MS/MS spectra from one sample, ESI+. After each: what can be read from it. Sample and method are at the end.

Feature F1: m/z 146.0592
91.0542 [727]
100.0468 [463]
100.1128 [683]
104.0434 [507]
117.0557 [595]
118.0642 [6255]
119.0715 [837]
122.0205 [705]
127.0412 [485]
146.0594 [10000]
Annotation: Precursor loses CO to 118.0642. Low-mass fragments fit 91.0542 C7H7+. No confident formula. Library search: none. Retention time: 0.9 min.

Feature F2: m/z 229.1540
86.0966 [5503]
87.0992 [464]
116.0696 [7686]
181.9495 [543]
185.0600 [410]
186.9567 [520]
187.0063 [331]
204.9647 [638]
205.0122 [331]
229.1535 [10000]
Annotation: Ion C11H21N2O3+, likely [M+H]+ of C11H20N2O3; structure open. This scan alone may not settle the call. Retention time: 0.8 min.
Candidates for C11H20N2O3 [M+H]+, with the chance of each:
  H-Ile-Pro-OH, CCC(C)C(N)C(=O)N1CCCC1C(=O)O: 9%
  Leucylproline, CC(C)CC(N)C(=O)N1CCCC1C(=O)O: 7%
  none of these: 84%
Annotated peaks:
  229.1535 precursor
  116.0696 C5H10NO2+ loss of C6H11NO
  86.0966 C5H12N+ loss of C6H9NO3

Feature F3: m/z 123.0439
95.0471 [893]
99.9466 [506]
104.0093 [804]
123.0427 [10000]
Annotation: Ion C7H7O2+, likely [M+H]+ of C7H6O2; structure open. Retention time: 1.4 min.

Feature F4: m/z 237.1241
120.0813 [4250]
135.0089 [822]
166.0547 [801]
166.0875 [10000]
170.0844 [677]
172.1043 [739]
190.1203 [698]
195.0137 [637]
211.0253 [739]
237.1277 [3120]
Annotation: Ion formula C12H17N2O3+; adduct and structure open. This scan alone may not settle the call. Retention time: 0.9 min.

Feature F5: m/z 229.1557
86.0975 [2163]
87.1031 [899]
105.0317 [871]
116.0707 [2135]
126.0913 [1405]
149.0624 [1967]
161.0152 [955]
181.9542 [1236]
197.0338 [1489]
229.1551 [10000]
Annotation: Low-mass fragments fit 126.0913 C7H12NO+, 116.0707 C5H10NO2+. No confident formula. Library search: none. Retention time: 0.7 min.

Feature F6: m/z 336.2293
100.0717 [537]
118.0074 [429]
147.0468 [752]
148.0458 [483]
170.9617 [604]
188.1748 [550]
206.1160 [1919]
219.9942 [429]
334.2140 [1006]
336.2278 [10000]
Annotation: Ion formula probably C18H30N3O3+. This scan alone may not settle the call. Retention time: 1.3 min.

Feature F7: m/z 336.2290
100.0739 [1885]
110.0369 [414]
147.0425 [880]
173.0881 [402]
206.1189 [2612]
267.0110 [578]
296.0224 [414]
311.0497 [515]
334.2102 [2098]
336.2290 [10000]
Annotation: Ion formula probably C18H30N3O3+. This scan alone may not settle the call. Retention time: 1.3 min.

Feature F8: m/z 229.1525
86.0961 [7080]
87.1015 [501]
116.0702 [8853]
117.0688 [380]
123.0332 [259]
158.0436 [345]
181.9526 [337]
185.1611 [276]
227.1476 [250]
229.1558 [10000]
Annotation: Low-mass fragments fit 116.0702 C5H10NO2+, 86.0961 C5H12N+. Commonly read as 86.0961 (leucine or isoleucine immonium), though other structures fit. No confident formula. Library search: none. Retention time: 0.9 min.

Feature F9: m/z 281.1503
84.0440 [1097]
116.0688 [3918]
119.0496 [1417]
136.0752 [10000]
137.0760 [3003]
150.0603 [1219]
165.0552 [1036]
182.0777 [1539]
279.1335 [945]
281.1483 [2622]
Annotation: Ion C14H21N2O4+, likely [M+H]+ of C14H20N2O4; structure open. This scan alone may not settle the call. Retention time: 0.7 min.
Annotated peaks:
  281.1483 precursor
  165.0552 C9H9O3+ loss of C5H12N2O
  136.0752 C8H10NO+ loss of C6H11NO3
  119.0496 C8H7O+ loss of C6H14N2O3
  84.0440 C4H6NO+ loss of C10H15NO3

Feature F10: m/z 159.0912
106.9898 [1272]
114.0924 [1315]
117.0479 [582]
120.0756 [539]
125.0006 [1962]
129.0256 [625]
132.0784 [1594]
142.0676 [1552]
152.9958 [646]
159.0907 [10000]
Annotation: Ion formula C10H11N2+; adduct and structure open. This scan alone may not settle the call. Retention time: 1.0 min.

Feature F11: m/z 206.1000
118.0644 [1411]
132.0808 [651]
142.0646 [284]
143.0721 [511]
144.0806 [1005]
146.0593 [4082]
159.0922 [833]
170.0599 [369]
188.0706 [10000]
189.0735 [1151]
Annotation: Low-mass fragments fit 144.0806 C10H10N+, 132.0808 C9H10N+, 118.0644 C8H8N+. No confident formula. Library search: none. Retention time: 0.9 min.

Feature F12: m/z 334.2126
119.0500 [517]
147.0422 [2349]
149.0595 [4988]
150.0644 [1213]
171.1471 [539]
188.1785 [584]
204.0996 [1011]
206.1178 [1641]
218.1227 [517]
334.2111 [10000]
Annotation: Ion formula probably C18H28N3O3+. Retention time: 1.4 min.
Annotated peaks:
  334.2111 precursor
  206.1178 C12H16NO2+ loss of C6H12N2O
  149.0595 C9H9O2+ loss of C9H19N3O
  147.0422 C7H5N3O+•

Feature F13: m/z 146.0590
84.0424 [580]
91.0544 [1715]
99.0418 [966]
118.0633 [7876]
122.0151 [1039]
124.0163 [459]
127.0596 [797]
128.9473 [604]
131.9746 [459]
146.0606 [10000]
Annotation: Precursor loses CO to 118.0633. Low-mass fragments fit 91.0544 C7H7+. Commonly read as 91.0544 (benzyl or tropylium), though other structures fit. No confident formula. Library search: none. Retention time: 0.9 min.

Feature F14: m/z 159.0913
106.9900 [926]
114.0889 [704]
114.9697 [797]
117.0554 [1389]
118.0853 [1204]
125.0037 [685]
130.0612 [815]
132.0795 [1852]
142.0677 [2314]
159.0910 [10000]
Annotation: Ion C10H11N2+, likely [M+H]+ of C10H10N2; structure open. Retention time: 0.9 min.

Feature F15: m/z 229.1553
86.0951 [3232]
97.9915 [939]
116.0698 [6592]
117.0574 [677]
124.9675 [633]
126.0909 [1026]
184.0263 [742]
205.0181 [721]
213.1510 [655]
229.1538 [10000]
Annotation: Ion C11H21N2O3+, likely [M+H]+ of C11H20N2O3; structure open. This scan alone may not settle the call. Retention time: 0.7 min.
Candidates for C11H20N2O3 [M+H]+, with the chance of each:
  H-Ile-Pro-OH, CCC(C)C(N)C(=O)N1CCCC1C(=O)O: 17%
  Leucylproline, CC(C)CC(N)C(=O)N1CCCC1C(=O)O: 13%
  none of these: 70%
Annotated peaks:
  229.1538 precursor
  126.0909 C7H12NO+ loss of C4H9NO2
  117.0574 C8H7N+•
  116.0698 C5H10NO2+ loss of C6H11NO

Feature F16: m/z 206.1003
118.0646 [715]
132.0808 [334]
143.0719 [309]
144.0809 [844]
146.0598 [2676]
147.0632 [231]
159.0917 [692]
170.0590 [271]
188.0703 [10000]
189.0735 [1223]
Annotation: Low-mass fragments fit 144.0809 C10H10N+, 118.0646 C8H8N+. No confident formula. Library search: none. Retention time: 0.9 min.

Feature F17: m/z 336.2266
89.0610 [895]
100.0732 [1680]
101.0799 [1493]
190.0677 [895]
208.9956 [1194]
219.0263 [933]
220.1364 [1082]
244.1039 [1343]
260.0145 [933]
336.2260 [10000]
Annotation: Ion formula probably C18H30N3O3+. This scan alone may not settle the call. Retention time: 1.2 min.

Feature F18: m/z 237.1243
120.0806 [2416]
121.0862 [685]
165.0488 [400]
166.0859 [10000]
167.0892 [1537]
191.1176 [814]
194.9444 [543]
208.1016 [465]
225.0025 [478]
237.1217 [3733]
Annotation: Ion C12H17N2O3+, likely [M+H]+ of C12H16N2O3; structure open. Likely class: Carboxylic acids and derivatives. This scan alone may not settle the call. Retention time: 1.0 min.
Candidates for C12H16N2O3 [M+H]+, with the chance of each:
  Ala-phe, CC(N)C(=O)NC(Cc1ccccc1)C(=O)O: 25%
  none of these: 75%
Annotated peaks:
  237.1217 precursor
  191.1176 C11H15N2O+ loss of CH2O2
  166.0859 C9H12NO2+ loss of C3H5NO
  120.0806 C8H10N+ loss of C4H7NO3

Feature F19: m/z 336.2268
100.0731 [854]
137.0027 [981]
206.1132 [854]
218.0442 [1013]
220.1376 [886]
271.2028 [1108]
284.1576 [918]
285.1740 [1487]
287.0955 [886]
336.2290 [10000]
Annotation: Ion formula probably C18H30N3O3+. This scan alone may not settle the call. Retention time: 1.2 min.

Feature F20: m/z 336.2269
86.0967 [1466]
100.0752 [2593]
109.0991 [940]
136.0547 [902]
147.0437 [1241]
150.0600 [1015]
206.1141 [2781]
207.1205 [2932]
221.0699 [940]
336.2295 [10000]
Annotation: Low-mass fragments fit 100.0752 C5H10NO+, 86.0967 C5H12N+. Commonly read as 86.0967 (leucine or isoleucine immonium), though other structures fit. No confident formula. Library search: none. Retention time: 1.3 min.

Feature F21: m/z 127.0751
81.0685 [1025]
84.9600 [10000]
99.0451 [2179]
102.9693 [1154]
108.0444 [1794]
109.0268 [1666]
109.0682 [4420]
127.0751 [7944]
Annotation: Ion formula C7H11O2+; adduct and structure open. This scan alone may not settle the call. Retention time: 0.8 min.

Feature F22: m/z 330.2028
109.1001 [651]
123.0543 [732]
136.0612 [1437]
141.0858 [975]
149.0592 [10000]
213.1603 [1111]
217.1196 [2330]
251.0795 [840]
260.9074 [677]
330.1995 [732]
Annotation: Ion formula probably C15H28N3O5+. This ion alone may not settle the call. Retention time: 0.9 min.
Annotated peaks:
  330.1995 precursor
  217.1196 C12H15N3O+•
  149.0592 C9H9O2+ loss of C6H19N3O3
  123.0543 C6H7N2O+
  109.1001 C8H13+

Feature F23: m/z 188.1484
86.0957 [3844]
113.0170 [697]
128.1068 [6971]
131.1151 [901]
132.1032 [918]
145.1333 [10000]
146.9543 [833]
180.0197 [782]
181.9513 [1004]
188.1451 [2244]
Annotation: Low-mass fragments fit 145.1333 C7H17N2O+. No confident formula. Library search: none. Retention time: 0.7 min.

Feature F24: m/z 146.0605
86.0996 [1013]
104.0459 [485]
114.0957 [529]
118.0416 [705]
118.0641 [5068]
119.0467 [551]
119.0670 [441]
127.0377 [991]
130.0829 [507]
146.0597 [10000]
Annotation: Ion formula C9H8NO+; adduct and structure open. This scan alone may not settle the call. Retention time: 1.0 min.
Annotated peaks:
  146.0597 precursor
  118.0641 C8H8N+ loss of CO
  118.0416 C8H6O+•

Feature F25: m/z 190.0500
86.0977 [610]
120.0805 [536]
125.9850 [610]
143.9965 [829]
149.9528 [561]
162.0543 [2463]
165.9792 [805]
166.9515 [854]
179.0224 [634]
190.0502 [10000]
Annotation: Ion C10H8NO3+, likely [M+H]+ of C10H7NO3; structure open. Retention time: 1.3 min.

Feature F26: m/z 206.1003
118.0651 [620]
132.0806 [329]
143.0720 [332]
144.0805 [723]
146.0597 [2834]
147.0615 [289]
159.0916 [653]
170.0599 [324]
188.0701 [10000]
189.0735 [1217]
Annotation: Low-mass fragments fit 144.0805 C10H10N+, 118.0651 C8H8N+. No confident formula. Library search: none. Retention time: 0.9 min.

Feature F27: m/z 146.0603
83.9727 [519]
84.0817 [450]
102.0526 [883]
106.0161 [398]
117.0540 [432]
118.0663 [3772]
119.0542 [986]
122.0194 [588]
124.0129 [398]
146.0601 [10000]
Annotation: Ion formula C9H8NO+; adduct and structure open. This scan alone may not settle the call. Retention time: 0.9 min.

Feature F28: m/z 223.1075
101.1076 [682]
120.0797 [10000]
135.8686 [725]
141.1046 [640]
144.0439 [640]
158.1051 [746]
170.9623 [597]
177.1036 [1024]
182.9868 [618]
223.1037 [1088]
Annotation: Ion C11H15N2O3+, likely [M+H]+ of C11H14N2O3; structure open. Retention time: 0.7 min.
Candidates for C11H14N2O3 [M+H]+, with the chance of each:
  Glycyl-phenylalanine, NCC(=O)NC(Cc1ccccc1)C(=O)O: 26%
  CNC(=O)Nc1ccc(C(C)C(=O)O)cc1 (in silico): 3%
  none of these: 71%
Annotated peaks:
  144.0439 C9H6NO+ loss of C2H9NO2
  120.0797 C8H10N+ loss of C3H5NO3

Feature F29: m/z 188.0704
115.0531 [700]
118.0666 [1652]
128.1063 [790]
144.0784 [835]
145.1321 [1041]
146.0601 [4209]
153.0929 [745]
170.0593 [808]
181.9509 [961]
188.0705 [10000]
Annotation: Ion formula C11H10NO2+; adduct and structure open. Retention time: 0.9 min.

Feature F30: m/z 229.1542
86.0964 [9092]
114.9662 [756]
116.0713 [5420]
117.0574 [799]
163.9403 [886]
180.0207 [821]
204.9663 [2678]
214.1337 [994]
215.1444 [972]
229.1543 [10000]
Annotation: Ion formula C11H21N2O3+; adduct and structure open. This scan alone may not settle the call. Retention time: 0.7 min.

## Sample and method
Organism or sample type: Homo sapiens
Mass spectrometer: impact
Time: day 18
Clinical group: healthy
Material: feces
Extract: ethanol-water (9:1)
Method: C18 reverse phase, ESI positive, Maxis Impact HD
Project: Malawi Legume Study
Accession: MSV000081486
